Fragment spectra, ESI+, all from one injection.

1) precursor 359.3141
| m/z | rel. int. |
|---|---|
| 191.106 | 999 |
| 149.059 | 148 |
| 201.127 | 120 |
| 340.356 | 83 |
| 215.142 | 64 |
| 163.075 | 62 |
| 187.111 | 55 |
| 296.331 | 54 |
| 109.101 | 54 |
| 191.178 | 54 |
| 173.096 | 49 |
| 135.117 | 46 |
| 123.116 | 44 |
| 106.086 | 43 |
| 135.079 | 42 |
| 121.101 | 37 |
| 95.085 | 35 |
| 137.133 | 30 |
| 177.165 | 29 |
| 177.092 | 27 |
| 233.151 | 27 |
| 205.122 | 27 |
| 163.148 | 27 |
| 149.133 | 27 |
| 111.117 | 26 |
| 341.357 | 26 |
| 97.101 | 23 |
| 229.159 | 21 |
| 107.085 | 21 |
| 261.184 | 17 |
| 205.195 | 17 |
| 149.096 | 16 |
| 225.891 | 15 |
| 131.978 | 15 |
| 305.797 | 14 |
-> Tentative composition C21H43O4+. A better scan would help confirm this. Retention 30.2 min.

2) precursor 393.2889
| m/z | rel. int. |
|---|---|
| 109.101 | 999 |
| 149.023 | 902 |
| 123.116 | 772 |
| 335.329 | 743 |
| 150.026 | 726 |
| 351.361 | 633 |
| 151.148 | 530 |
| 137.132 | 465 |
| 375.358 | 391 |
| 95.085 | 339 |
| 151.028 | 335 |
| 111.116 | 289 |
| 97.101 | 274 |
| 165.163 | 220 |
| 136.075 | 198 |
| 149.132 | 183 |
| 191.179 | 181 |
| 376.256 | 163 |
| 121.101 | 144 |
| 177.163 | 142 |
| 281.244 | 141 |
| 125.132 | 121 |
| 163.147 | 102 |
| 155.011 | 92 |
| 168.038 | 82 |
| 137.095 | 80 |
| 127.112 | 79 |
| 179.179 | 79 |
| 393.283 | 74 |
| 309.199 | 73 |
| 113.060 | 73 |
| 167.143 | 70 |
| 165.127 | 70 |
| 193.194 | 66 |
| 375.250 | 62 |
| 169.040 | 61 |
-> Low-mass fragments fit 167.143 C11H19O+, 165.163 C12H21+, 165.127 C11H17O+, 163.147 C12H19+, 151.148 C11H19+, 149.132 C11H17+, 137.132 C10H17+, 136.075 C8H10NO+, 127.112 C8H15O+, 125.132 C9H17+, 123.116 C9H15+, 121.101 C9H13+, 113.060 C6H9O2+, 111.116 C8H15+, 109.101 C8H13+, 97.101 C7H13+, 95.085 C7H11+. Often a marker: 136.075 (tyrosine immonium); isomers are possible. No confident formula. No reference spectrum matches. Retention 30.3 min.

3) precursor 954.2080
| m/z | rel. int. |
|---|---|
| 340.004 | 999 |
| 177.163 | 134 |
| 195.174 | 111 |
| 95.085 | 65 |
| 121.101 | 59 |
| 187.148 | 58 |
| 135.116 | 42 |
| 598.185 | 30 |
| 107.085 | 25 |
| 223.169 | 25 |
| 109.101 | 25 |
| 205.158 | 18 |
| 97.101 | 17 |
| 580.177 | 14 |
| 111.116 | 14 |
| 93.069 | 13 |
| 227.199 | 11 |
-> Low-mass fragments fit 121.101 C9H13+, 95.085 C7H11+. No confident formula. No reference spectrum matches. Retention 30.5 min.

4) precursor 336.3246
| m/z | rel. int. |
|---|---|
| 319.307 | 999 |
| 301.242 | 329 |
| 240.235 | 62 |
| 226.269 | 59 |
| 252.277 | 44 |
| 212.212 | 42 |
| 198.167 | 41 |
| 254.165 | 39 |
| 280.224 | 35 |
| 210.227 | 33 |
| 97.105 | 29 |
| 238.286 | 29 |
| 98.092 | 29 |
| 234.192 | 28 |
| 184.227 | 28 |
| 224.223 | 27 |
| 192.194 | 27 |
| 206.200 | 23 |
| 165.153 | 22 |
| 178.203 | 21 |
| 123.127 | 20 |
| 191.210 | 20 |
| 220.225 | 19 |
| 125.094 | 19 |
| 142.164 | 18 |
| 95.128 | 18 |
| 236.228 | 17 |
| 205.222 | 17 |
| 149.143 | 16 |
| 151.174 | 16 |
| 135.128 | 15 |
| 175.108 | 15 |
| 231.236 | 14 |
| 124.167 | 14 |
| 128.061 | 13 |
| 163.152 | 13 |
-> Ion formula C22H42NO+; adduct and structure open. A better scan would help confirm this. Some main peaks are unassigned, so the spectrum may be mixed. Retention 30.5 min.

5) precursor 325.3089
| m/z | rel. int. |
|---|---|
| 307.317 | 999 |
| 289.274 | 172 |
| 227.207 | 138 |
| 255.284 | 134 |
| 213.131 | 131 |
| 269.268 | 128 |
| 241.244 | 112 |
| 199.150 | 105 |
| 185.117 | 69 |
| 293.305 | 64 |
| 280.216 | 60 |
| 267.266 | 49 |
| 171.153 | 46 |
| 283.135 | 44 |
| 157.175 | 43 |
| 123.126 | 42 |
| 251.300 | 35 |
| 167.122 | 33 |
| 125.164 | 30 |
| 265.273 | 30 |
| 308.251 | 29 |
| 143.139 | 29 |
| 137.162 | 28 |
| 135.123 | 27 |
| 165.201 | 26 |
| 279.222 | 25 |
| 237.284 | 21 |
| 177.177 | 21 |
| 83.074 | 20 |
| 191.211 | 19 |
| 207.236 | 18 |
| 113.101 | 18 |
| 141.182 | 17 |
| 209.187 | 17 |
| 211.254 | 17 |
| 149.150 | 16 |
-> Ion formula C21H41O2+; adduct and structure open. A better scan would help confirm this. Some main peaks are unassigned, so the spectrum may be mixed. Retention 30.7 min.

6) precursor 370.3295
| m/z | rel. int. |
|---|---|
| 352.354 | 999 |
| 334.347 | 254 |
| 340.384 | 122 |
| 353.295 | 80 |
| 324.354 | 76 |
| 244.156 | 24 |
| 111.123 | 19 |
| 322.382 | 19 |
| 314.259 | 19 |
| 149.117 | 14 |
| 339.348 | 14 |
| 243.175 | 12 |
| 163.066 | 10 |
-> Tentative composition C22H44NO3+. Some main peaks are unassigned, so the spectrum may be mixed. Retention 30.9 min.

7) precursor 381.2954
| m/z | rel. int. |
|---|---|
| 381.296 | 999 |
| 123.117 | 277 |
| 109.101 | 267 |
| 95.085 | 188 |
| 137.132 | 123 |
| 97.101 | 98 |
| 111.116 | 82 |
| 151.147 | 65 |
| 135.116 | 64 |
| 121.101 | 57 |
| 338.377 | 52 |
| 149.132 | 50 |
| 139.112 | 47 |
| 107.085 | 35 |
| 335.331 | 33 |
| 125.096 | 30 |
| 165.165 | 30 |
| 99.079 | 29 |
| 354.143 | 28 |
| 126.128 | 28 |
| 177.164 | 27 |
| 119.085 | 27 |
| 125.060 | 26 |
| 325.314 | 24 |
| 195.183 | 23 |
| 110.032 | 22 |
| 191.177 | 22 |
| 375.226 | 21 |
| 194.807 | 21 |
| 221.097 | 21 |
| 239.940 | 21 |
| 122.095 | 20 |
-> Tentative composition C21H42NaO4+. Retention 31.0 min.
Peak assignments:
  95.085 = C7H11+
  97.101 = C7H13+
  99.079 = C6H11O+
  107.085 = C8H11+
  109.101 = C8H13+
  111.116 = C8H15+
  119.085 = C9H11+
  121.101 = C9H13+
  123.117 = C9H15+
  125.060 = C7H9O2+
  125.096 = C8H13O+
  135.116 = C10H15+
  137.132 = C10H17+
  139.112 = C9H15O+
  149.132 = C11H17+
  151.147 = C11H19+
  177.164 = C13H21+
  381.296 = C21H42NaO4+ (precursor)

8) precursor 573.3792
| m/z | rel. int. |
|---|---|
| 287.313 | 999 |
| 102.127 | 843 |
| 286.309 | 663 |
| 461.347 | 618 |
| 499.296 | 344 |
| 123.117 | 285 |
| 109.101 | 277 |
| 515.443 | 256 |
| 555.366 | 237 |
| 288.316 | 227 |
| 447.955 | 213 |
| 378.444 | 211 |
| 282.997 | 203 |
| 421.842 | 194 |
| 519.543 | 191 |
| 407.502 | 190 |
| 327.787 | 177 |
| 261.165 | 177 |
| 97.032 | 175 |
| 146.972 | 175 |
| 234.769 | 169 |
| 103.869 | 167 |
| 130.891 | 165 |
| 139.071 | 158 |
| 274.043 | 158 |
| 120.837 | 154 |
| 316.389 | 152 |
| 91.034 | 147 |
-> Low-mass fragments fit 123.117 C9H15+, 109.101 C8H13+, 102.127 C6H16N+. No confident formula. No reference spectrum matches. Retention 31.0 min.

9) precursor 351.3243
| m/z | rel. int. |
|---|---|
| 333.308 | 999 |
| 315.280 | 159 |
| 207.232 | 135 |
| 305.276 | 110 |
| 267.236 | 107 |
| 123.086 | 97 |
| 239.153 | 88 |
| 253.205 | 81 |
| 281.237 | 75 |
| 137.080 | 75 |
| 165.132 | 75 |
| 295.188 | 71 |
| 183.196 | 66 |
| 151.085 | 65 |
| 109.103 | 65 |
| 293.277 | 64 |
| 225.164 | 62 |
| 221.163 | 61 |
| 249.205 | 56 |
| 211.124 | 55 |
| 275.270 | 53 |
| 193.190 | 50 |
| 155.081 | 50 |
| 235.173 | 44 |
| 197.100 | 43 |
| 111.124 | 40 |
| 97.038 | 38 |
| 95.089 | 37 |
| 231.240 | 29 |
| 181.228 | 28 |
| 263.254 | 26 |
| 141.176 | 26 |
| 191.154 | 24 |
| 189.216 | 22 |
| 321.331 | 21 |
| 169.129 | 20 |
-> Ion formula C23H43O2+; adduct and structure open. A better scan would help confirm this. Some main peaks are unassigned, so the spectrum may be mixed. Retention 31.0 min.

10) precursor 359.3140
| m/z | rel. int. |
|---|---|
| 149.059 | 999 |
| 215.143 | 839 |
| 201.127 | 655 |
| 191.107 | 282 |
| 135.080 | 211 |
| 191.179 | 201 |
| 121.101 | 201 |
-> Tentative composition C21H43O4+. Retention 31.2 min.

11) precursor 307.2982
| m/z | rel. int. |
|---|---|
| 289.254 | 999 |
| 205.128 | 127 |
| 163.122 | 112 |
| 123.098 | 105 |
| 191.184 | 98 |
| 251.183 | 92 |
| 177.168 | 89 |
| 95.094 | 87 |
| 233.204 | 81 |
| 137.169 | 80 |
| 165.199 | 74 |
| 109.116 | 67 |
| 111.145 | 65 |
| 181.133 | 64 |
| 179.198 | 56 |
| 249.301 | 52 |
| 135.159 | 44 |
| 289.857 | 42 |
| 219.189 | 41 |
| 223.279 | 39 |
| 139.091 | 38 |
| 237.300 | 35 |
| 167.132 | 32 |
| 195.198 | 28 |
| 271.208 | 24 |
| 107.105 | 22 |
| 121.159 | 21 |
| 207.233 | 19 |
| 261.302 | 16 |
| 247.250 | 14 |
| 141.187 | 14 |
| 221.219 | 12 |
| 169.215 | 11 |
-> Ion formula C21H39O+; adduct and structure open. A better scan would help confirm this. Some main peaks are unassigned, so the spectrum may be mixed. Retention 31.3 min.

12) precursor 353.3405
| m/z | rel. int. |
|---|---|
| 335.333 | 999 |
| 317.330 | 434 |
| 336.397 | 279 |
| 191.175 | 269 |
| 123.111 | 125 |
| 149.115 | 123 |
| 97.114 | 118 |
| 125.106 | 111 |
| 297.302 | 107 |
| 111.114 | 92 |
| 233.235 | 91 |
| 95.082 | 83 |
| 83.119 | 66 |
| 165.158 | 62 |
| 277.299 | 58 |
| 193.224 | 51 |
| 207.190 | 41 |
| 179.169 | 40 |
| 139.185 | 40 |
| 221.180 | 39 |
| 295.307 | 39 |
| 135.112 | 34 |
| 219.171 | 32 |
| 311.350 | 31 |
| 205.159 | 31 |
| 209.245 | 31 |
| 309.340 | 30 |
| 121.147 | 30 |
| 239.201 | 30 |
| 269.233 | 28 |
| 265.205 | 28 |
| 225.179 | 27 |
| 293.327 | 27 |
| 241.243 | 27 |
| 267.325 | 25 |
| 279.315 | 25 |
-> Tentative composition C23H45O2+. Retention 31.3 min.

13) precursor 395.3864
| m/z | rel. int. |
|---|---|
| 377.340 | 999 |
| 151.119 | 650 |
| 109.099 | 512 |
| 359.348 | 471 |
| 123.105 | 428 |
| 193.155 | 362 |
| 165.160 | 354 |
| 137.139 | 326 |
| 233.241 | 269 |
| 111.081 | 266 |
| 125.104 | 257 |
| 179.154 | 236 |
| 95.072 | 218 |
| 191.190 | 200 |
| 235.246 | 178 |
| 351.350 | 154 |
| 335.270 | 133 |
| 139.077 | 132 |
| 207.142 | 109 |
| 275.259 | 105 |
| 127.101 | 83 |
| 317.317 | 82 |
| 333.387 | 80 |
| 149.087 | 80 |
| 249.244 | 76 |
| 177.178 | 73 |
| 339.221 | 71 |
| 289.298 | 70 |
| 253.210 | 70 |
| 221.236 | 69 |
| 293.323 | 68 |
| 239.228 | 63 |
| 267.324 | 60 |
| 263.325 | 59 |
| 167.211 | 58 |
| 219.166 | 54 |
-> Ion formula C26H51O2+; adduct and structure open. A better scan would help confirm this. Some main peaks are unassigned, so the spectrum may be mixed. Retention 31.7 min.

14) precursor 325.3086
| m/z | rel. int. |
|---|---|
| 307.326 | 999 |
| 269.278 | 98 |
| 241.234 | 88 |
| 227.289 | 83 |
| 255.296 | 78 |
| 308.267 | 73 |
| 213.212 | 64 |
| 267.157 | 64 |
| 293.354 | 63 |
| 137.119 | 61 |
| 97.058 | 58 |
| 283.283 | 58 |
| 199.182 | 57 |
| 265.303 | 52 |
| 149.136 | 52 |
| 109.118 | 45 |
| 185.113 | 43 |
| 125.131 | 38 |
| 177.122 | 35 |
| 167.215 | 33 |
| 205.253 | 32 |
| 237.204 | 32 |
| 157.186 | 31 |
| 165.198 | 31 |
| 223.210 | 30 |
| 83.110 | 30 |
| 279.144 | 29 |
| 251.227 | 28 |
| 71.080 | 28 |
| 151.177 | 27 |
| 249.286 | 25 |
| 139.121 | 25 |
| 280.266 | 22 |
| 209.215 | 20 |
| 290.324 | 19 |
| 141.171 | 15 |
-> Ion formula C21H41O2+; adduct and structure open. A better scan would help confirm this. Some main peaks are unassigned, so the spectrum may be mixed. Retention 31.7 min.

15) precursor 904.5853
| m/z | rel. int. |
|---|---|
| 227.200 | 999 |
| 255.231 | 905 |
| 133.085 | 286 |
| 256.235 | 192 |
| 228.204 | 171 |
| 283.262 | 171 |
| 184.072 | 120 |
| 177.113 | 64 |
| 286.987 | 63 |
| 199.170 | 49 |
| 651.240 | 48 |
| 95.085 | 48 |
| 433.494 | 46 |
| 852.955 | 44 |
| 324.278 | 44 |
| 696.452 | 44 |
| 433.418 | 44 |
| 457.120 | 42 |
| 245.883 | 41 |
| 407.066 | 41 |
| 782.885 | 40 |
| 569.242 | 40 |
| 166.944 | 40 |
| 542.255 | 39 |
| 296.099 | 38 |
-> Tentatively the lipid PI 38:4 (C47H83O13P, [M+NH4]+). A better scan would help confirm this. Retention 31.7 min.
Peak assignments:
  95.085 = C7H11+
  184.072 = C5H15NO4P+
  199.170 = C12H23O2+
  227.200 = C14H27O2+
  255.231 = C16H31O2+
  283.262 = C18H35O2+

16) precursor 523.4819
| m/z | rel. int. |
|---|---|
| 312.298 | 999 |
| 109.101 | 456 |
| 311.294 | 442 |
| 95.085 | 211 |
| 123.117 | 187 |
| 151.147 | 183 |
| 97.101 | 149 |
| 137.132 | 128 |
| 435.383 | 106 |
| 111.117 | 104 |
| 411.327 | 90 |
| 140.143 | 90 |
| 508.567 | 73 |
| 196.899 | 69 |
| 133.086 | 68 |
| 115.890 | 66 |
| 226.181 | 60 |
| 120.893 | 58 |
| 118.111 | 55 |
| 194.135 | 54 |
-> Low-mass fragments fit 151.147 C11H19+, 140.143 C9H18N+, 137.132 C10H17+, 133.086 C6H13O3+, 123.117 C9H15+, 111.117 C8H15+, 109.101 C8H13+, 97.101 C7H13+, 95.085 C7H11+. No confident formula. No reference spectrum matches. Retention 32.0 min.

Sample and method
Species: Homo sapiens
Acquired on: LTQ Orbitrap Velos
Study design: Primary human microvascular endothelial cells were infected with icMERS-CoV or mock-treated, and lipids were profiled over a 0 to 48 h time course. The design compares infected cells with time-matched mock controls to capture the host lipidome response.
Time: 12 h
Treatment: mock infection
Material: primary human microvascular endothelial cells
Extract: MPLEx chloroform phase (lipids)
Method: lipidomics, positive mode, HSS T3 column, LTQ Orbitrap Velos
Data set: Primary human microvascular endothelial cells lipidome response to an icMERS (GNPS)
Keywords: omics, lipidomics, MERS-CoV
MassIVE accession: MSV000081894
